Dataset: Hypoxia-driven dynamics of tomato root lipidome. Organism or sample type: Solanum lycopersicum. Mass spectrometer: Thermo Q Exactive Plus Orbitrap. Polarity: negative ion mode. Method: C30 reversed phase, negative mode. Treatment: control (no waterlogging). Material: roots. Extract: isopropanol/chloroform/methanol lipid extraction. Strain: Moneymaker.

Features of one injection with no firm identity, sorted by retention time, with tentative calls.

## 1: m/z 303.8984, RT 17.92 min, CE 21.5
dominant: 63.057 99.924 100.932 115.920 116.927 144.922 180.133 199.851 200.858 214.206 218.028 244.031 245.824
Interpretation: Likely inorganic or metal-containing ion.

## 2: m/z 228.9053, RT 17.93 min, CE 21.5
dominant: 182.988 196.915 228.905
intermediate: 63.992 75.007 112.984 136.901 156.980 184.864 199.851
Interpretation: Likely inorganic or metal-containing ion. The spectrum may be mixed.

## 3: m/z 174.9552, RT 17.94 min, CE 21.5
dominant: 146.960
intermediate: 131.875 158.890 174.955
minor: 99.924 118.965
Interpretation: Likely inorganic or metal-containing ion.

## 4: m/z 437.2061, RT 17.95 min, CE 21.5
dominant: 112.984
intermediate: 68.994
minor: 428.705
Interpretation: Tentative composition C23H30N2NaO5-. Another ion of the same compound would help confirm this.

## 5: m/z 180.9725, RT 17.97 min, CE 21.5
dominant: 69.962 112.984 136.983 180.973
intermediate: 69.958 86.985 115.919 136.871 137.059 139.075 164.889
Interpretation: Likely inorganic or metal-containing ion. The spectrum may be mixed.

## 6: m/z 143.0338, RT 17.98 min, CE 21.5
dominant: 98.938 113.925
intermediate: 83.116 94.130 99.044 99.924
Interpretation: Likely inorganic or metal-containing ion. The spectrum may be mixed.

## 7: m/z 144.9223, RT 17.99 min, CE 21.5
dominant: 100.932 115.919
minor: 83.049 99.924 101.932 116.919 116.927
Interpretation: Likely inorganic or metal-containing ion.

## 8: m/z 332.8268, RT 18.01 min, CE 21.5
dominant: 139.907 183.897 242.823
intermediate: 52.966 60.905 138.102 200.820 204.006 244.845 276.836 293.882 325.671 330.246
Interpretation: Likely inorganic or metal-containing ion.

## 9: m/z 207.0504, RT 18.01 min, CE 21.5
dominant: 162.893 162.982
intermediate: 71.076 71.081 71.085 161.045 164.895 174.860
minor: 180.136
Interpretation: Likely inorganic or metal-containing ion. The spectrum may be mixed.

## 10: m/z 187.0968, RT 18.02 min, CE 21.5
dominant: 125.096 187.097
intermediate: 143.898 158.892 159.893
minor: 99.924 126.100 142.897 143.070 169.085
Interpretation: Likely inorganic or metal-containing ion. This scan alone may not settle the call.

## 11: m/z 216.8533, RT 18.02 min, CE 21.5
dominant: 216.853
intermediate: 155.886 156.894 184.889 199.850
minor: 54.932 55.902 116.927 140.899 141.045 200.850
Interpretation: Likely inorganic or metal-containing ion.

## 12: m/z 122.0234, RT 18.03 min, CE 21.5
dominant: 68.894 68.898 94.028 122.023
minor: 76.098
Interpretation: Likely inorganic or metal-containing ion. This scan alone may not settle the call.

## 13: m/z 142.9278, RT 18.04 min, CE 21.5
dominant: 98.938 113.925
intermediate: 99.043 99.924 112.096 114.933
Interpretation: Likely inorganic or metal-containing ion.

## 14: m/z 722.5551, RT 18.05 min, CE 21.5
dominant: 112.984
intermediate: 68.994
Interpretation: Tentative composition C40H77NNaO8-. Another ion of the same compound would help confirm this.

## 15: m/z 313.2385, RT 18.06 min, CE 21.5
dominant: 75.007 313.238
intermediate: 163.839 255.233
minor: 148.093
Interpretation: C18H33O4-; most likely C18H34O4 as [M-H]-. No structure assigned. Much of the strong signal is not assigned to this ion.

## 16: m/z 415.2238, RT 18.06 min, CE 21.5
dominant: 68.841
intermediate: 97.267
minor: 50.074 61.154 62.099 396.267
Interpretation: Tentative composition C23H31N2O5-. Another ion of the same compound would help confirm this. Much of the strong signal is not assigned to this ion.

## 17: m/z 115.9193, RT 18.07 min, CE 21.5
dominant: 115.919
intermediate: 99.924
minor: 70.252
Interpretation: Likely inorganic or metal-containing ion. This scan alone may not settle the call.

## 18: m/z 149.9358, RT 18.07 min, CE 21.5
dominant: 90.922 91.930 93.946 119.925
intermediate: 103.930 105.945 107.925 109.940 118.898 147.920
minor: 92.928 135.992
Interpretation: Likely inorganic or metal-containing ion.

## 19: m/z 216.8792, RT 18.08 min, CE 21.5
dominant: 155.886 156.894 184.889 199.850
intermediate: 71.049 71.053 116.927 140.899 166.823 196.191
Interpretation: Likely inorganic or metal-containing ion. The spectrum may be mixed.

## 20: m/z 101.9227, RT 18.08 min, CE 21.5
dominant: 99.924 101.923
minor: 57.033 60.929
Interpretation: Likely inorganic or metal-containing ion. This scan alone may not settle the call. The spectrum may be mixed.

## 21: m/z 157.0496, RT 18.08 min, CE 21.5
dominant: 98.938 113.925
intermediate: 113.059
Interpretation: Likely inorganic or metal-containing ion. The spectrum may be mixed.

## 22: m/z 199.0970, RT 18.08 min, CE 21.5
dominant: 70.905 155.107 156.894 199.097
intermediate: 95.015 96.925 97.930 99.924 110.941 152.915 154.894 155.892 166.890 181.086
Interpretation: Losses from the precursor: H2O to 181.086, CO2 to 155.107.
